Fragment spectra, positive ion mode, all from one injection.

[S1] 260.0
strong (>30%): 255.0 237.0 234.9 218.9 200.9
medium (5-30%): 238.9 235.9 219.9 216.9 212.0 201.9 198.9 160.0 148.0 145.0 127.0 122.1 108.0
Likely inorganic or metal-containing ion. RT = 4.3 min

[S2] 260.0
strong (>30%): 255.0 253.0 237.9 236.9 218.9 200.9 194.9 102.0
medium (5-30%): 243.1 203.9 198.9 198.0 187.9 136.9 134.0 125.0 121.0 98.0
Likely inorganic or metal-containing ion. RT = 4.5 min

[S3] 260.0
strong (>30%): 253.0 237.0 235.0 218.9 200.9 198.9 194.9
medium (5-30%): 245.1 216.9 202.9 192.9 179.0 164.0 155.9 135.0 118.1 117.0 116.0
Likely inorganic or metal-containing ion. RT = 5.2 min

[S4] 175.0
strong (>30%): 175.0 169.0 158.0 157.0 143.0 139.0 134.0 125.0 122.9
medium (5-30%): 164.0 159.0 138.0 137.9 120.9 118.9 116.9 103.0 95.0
Likely inorganic or metal-containing ion. RT = 4.1 min

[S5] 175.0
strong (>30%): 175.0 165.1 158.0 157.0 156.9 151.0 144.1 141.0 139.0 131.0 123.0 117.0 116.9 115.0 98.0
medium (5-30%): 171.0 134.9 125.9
Likely inorganic or metal-containing ion. RT = 4.9 min

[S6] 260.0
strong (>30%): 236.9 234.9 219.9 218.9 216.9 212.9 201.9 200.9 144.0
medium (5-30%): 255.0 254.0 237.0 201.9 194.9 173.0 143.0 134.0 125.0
Likely inorganic or metal-containing ion. RT = 4.6 min

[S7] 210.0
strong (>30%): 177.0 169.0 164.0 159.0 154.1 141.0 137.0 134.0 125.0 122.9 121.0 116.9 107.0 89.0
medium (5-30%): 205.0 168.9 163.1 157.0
Likely inorganic or metal-containing ion. RT = 4.3 min

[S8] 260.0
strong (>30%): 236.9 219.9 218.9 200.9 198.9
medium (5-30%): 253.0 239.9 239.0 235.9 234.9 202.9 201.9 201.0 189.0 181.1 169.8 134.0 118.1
Likely inorganic or metal-containing ion. RT = 5.3 min

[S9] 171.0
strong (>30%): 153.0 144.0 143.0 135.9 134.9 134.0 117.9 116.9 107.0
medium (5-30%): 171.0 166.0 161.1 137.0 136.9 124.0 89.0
Likely inorganic or metal-containing ion. RT = 4.9 min

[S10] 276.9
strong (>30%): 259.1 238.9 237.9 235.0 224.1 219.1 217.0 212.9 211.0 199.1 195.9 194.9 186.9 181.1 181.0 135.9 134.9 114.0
Likely inorganic or metal-containing ion. RT = 5.2 min

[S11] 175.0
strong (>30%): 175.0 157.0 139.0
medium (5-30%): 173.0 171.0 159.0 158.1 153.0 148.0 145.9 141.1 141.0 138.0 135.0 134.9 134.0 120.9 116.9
Likely inorganic or metal-containing ion. RT = 4.3 min

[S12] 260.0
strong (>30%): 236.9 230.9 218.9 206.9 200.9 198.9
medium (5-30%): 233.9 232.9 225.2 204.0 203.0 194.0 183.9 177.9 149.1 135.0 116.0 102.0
Likely inorganic or metal-containing ion. RT = 4.3 min

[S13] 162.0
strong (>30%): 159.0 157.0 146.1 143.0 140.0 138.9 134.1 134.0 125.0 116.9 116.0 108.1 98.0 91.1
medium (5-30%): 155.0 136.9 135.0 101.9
Likely inorganic or metal-containing ion. RT = 4.9 min

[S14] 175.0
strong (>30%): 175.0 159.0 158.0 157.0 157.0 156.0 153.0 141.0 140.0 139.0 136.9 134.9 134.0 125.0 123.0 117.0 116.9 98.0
Likely inorganic or metal-containing ion. RT = 4.1 min

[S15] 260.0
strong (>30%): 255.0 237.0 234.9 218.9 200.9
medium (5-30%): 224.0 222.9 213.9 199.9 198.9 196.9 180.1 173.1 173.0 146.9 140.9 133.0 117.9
Likely inorganic or metal-containing ion. RT = 4.6 min

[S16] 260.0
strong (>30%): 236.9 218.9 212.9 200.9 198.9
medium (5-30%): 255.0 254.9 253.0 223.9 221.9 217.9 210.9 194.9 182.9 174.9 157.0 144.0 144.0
Likely inorganic or metal-containing ion. RT = 5.3 min

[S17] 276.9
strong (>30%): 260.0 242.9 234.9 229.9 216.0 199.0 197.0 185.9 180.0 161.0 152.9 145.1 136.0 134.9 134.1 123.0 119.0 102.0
Likely inorganic or metal-containing ion. RT = 4.5 min

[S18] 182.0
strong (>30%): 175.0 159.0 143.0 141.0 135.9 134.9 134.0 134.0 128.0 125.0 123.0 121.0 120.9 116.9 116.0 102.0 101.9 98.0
Likely inorganic or metal-containing ion. RT = 4.3 min

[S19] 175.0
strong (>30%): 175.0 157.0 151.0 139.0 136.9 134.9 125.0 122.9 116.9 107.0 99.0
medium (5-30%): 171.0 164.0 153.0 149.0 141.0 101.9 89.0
Likely inorganic or metal-containing ion. RT = 4.8 min

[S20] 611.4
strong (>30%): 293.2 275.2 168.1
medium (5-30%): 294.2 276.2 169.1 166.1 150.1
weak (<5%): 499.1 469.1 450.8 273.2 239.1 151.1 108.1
Likely formula C33H46N4O7 ([M+H]+, ion C33H47N4O7+). RT = 4.8 min

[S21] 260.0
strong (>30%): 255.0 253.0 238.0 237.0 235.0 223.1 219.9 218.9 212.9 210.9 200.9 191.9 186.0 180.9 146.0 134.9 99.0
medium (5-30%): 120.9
Likely inorganic or metal-containing ion. RT = 4.4 min

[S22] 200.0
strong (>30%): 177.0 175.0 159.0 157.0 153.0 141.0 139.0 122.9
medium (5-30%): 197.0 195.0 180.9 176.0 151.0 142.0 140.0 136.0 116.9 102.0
Likely inorganic or metal-containing ion. RT = 4.9 min

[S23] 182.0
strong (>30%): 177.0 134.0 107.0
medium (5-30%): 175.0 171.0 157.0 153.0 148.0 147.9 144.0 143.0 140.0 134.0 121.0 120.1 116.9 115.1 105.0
Likely inorganic or metal-containing ion. RT = 4.3 min

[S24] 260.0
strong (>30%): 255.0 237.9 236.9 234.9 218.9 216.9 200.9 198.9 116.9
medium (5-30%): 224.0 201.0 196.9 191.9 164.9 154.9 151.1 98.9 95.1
Likely inorganic or metal-containing ion. RT = 5.4 min

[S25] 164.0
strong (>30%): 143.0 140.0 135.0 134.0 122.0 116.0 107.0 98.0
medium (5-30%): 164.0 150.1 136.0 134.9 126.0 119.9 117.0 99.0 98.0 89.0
Likely inorganic or metal-containing ion. RT = 5.2 min
